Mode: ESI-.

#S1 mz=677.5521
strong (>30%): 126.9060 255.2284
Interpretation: Reads as inorganic or metal-containing ion. A better scan would help confirm this. Eluted at 574 s.

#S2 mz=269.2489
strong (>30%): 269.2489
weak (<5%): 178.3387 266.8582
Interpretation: Ion formula C17H33O2-; adduct and structure open. A better scan would help confirm this. Eluted at 566 s.

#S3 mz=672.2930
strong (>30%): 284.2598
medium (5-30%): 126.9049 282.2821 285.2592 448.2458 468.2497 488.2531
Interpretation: Tentative formulas, best first: C37H42N3O9- (score 0.22, explains 77%). Eluted at 587 s.

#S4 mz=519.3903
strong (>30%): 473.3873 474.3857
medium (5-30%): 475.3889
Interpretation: Ion formula C28H55O8-; adduct and structure open. A better scan would help confirm this. Eluted at 575 s.

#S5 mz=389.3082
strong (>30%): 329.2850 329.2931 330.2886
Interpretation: Ion formula C25H41O3-; adduct and structure open. A better scan would help confirm this. Some main peaks are unassigned, so the spectrum may be mixed. Eluted at 590 s.

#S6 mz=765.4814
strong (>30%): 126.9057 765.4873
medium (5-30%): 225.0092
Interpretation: Best ion formula, uncertain: C39H73O12S-. A better scan would help confirm this. Eluted at 578 s.

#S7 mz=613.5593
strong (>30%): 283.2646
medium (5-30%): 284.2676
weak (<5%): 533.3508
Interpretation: Tentative formulas, best first: C41H73O3- (score 0.22, explains 54%). Eluted at 593 s.

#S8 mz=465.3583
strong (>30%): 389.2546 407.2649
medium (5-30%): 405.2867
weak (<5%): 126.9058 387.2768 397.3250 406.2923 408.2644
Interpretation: Best ion formula, uncertain: C28H49O5-. Another ion of the same compound would help confirm this. Some main peaks are unassigned, so the spectrum may be mixed. Eluted at 568 s.

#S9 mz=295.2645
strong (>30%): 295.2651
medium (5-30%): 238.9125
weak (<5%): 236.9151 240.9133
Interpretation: Ion formula C19H35O2-; adduct and structure open. Eluted at 580 s.

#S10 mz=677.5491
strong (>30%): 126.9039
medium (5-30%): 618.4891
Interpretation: Reads as inorganic or metal-containing ion. A better scan would help confirm this. Eluted at 590 s.

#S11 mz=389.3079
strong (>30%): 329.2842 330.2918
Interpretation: Ion formula C25H41O3-; adduct and structure open. A better scan would help confirm this. Eluted at 579 s.
Possible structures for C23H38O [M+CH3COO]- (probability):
- 0.16 3-heptadec-7-enylphenol, CCCCCCCCCC=CCCCCCCc1cccc(O)c1
- 0.84 other
Annotated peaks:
- 329.2842 = C23H37O- (loss of C2H4O2)
- 330.2918 = C23H38O-•

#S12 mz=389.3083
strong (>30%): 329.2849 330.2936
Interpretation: Ion formula C25H41O3-; adduct and structure open. A better scan would help confirm this. Eluted at 594 s.
Possible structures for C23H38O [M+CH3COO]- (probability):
- 0.16 3-heptadec-7-enylphenol, CCCCCCCCCC=CCCCCCCc1cccc(O)c1
- 0.84 other
Annotated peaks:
- 329.2849 = C23H37O- (loss of C2H4O2)
- 330.2936 = C23H38O-•

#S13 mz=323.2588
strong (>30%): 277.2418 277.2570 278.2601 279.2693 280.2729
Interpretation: Ion formula C20H35O3-; adduct and structure open. A better scan would help confirm this. Eluted at 570 s.

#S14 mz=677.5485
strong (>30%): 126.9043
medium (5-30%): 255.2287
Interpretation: Reads as inorganic or metal-containing ion. Eluted at 592 s.

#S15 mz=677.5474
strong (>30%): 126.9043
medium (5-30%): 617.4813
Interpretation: Reads as inorganic or metal-containing ion. A better scan would help confirm this. Eluted at 585 s.

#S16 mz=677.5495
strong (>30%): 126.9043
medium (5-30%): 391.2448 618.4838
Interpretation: Reads as inorganic or metal-containing ion. A better scan would help confirm this. Eluted at 583 s.

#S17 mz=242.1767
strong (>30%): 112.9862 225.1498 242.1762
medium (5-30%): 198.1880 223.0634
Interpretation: Ion formula C13H24NO3-; adduct and structure open. A better scan would help confirm this. Eluted at 574 s.

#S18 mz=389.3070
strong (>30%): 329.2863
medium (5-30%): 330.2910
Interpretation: Ion formula C25H41O3-; adduct and structure open. A better scan would help confirm this. Eluted at 586 s.
Possible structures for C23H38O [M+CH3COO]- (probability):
- 0.16 3-heptadec-7-enylphenol, CCCCCCCCCC=CCCCCCCc1cccc(O)c1
- 0.84 other
Annotated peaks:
- 329.2863 = C23H37O- (loss of C2H4O2)

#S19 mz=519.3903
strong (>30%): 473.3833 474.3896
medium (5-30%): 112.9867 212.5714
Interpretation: Best ion formula, uncertain: C28H55O8-. Eluted at 569 s.
Annotated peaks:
- 473.3833 = C27H53O6- (loss of CH2O2)

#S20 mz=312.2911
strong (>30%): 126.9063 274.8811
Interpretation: Best ion formula, uncertain: C19H38NO2-. A better scan would help confirm this. Some main peaks are unassigned, so the spectrum may be mixed. Eluted at 584 s.

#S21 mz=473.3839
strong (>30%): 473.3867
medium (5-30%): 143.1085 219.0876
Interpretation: Best ion formula, uncertain: C27H53O6-. Another ion of the same compound would help confirm this. Eluted at 576 s.
Annotated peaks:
- 143.1085 = C8H15O2-
- 219.0876 = C9H15O6-
- 473.3867 = C27H53O6- (precursor)

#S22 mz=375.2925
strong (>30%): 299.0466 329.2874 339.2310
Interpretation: Best ion formula, uncertain: C21H43O3S-. Another ion of the same compound would help confirm this. Some main peaks are unassigned, so the spectrum may be mixed. Eluted at 577 s.

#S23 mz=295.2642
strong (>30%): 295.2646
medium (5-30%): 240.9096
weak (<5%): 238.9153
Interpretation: Ion formula C19H35O2-; adduct and structure open. A better scan would help confirm this. Eluted at 584 s.

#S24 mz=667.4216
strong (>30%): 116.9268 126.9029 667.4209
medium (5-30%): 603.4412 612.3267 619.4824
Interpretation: Best ion formula, uncertain: C40H59O8-. A better scan would help confirm this. Some main peaks are unassigned, so the spectrum may be mixed. Eluted at 591 s.

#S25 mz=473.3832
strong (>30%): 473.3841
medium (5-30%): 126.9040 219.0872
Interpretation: Best ion formula, uncertain: C27H53O6-. Another ion of the same compound would help confirm this. Eluted at 565 s.

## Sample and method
Organism: Asparagopsis taxiformis
MS platform: Bruker timsTOF
Time: Fall
Sampling year: 2021
Material: gametophyte thalli
Run details: fractiontype: B'; sample source: sample
Study: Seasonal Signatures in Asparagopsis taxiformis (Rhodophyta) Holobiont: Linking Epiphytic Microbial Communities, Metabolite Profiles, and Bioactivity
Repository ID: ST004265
